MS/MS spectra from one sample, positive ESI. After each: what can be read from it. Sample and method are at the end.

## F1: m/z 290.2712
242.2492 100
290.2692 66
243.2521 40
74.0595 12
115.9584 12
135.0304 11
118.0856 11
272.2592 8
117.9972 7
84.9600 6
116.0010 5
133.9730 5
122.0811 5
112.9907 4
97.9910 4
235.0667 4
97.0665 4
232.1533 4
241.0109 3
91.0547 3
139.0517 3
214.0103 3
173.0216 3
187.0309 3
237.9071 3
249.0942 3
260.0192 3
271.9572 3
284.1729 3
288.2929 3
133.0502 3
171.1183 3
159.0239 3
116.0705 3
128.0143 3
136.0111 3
Small ions: 74.0595 C3H8NO+. No confident formula. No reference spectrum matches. It comes off at 1591 s.

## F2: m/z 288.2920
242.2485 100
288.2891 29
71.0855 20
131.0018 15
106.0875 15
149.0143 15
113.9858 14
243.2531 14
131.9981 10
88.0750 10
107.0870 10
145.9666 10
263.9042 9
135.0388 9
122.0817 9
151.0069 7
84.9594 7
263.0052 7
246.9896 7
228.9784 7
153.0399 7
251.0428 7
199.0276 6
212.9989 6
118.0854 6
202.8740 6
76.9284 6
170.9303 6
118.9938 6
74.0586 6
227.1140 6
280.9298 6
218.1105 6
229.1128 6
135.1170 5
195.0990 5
Small ions: 106.0875 C4H12NO2+, 88.0750 C4H10NO+, 71.0855 C5H11+. No confident formula. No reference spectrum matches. It comes off at 1596 s.

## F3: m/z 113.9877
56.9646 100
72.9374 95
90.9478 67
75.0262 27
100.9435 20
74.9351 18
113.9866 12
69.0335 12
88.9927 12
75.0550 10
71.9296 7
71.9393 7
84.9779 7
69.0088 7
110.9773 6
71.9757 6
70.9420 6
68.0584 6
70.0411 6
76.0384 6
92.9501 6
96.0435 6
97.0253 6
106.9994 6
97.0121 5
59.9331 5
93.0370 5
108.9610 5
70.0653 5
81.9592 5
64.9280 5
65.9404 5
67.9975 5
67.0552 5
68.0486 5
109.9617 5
Reads as inorganic or metal-containing ion. Estimated probability 0.80. It comes off at 1609 s.

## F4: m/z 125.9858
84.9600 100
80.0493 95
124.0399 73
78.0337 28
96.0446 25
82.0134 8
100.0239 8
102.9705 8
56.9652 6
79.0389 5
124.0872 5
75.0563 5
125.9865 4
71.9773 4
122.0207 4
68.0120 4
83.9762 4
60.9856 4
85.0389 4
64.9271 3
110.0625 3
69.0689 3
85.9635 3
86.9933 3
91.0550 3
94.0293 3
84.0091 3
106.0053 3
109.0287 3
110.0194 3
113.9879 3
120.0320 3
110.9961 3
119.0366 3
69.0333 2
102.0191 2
No confident formula. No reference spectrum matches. It comes off at 1628 s.

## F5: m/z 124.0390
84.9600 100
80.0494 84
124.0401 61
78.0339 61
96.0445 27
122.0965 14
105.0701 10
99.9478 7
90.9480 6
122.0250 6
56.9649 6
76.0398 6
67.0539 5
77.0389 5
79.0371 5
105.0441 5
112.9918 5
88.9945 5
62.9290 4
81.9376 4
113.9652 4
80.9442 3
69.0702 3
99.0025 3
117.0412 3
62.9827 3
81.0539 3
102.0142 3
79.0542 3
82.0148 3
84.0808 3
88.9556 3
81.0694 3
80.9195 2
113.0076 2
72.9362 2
Ion C6H6NO2+, likely [M+H]+ of C6H5NO2; structure open. Estimated probability 0.76. It comes off at 1629 s.
Assigned peaks: 78.0339 C5H4N+ (loss of CH2O2); 80.0494 C5H6N+ (loss of CO2); 96.0445 C5H6NO+ (loss of CO); 124.0401 C6H6NO2+ (precursor)
Candidates for C6H5NO2 [M+H]+, with the chance of each: nicotinic acid, O=C(O)c1cccnc1, p=18%; none of these, p=82%

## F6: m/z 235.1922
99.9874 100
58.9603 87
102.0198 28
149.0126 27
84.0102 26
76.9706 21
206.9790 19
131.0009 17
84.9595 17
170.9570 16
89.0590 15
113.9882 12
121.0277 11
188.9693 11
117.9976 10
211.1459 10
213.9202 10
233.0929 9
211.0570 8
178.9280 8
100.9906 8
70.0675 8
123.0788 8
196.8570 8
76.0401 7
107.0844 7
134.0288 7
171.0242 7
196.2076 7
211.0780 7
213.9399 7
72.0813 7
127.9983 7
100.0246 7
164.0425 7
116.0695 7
Small ions: 72.0813 C4H10N+. No confident formula. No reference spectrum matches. It comes off at 1630 s.

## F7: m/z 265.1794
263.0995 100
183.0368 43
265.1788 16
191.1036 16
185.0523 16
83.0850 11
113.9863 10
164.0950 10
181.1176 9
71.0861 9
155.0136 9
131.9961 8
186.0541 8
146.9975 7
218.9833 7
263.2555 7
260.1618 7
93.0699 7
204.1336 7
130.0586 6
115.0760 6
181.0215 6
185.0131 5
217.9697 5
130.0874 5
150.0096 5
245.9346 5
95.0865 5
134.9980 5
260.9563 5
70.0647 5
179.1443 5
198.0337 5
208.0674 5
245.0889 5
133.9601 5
Small ions: 115.0760 C6H11O2+, 95.0865 C7H11+, 93.0699 C7H9+, 83.0850 C6H11+, 71.0861 C5H11+, 70.0647 C4H8N+. No confident formula. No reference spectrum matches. It comes off at 1634 s.

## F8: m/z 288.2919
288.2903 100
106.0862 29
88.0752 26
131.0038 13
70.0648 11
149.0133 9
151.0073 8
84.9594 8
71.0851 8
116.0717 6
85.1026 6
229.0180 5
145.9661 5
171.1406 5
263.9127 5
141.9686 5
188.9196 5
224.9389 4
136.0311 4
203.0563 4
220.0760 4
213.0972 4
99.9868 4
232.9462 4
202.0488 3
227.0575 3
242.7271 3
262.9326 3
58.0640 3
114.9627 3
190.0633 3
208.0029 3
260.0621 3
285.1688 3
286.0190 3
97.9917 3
Small ions: 88.0752 C4H10NO+, 71.0851 C5H11+, 70.0648 C4H8N+. Often a marker: 70.0648 (proline immonium); isomers are possible. No confident formula. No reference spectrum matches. It comes off at 1639 s.

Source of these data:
Mass spectrometer: maXis
Run type: blank
Study: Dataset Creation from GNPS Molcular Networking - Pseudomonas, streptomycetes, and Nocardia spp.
